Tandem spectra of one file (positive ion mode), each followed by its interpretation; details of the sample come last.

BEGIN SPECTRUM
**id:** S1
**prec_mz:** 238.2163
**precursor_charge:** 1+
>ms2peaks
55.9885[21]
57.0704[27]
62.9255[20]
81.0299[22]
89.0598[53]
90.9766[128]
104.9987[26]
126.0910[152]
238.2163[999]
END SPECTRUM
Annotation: Best ion formula, uncertain: C15H28NO+. This scan alone may not settle the call. Eluted at 6.9 min.

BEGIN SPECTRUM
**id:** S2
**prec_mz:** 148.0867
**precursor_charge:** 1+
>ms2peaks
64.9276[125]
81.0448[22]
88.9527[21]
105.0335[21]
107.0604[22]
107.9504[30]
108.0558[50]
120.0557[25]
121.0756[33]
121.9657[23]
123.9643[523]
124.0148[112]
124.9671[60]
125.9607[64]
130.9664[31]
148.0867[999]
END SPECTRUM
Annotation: Best ion formula, uncertain: C8H10N3+. This scan alone may not settle the call. Eluted at 6.9 min.

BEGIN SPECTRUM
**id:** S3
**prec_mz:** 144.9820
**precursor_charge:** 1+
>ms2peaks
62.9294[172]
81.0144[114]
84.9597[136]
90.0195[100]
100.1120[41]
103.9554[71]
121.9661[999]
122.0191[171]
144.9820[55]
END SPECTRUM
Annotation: Likely inorganic or metal-containing ion. Estimated probability 0.80. Eluted at 6.9 min.

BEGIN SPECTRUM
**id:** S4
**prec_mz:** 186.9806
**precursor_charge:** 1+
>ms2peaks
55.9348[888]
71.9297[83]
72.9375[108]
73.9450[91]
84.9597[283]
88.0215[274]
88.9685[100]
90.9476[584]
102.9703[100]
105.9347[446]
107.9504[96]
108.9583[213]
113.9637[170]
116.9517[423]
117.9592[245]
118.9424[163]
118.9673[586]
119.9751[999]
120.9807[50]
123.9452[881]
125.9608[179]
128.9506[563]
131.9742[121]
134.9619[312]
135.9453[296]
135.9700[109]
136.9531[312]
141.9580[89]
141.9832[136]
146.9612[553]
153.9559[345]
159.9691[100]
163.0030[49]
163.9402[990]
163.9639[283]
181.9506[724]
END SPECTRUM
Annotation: Likely inorganic or metal-containing ion. Estimated probability 0.80. Eluted at 6.9 min.

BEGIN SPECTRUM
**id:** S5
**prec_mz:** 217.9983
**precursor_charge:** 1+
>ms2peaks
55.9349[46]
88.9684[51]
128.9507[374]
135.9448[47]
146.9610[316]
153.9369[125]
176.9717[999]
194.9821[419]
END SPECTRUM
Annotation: Likely inorganic or metal-containing ion. Estimated probability 0.80. Eluted at 6.9 min.

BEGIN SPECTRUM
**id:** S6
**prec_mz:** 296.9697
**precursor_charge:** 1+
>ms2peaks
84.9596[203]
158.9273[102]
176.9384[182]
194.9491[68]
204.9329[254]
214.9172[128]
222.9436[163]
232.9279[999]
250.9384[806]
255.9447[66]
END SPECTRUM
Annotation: Likely inorganic or metal-containing ion. Estimated probability 0.80. Eluted at 6.9 min.

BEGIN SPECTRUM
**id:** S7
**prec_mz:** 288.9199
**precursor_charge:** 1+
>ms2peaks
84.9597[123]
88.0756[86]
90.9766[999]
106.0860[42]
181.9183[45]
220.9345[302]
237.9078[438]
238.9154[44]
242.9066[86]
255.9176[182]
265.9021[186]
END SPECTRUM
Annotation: Likely inorganic or metal-containing ion. Estimated probability 0.80. Eluted at 6.9 min.

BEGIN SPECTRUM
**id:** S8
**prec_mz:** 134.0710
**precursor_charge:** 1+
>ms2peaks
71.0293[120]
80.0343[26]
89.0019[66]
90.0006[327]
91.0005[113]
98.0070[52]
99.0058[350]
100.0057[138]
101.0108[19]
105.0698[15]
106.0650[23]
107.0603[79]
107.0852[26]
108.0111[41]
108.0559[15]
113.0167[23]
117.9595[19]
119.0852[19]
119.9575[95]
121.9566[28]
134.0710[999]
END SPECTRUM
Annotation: Ion formula C7H8N3+; adduct and structure open. This scan alone may not settle the call. Eluted at 6.9 min.

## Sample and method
Species: Homo sapiens
Mass spectrometer: Q Exactive
Sample: material: serum (NIST SRM 1950); dose: dilution factor 125; extract: 80% ethanol; method: Luna 1.6 um C18 Polar
Dataset: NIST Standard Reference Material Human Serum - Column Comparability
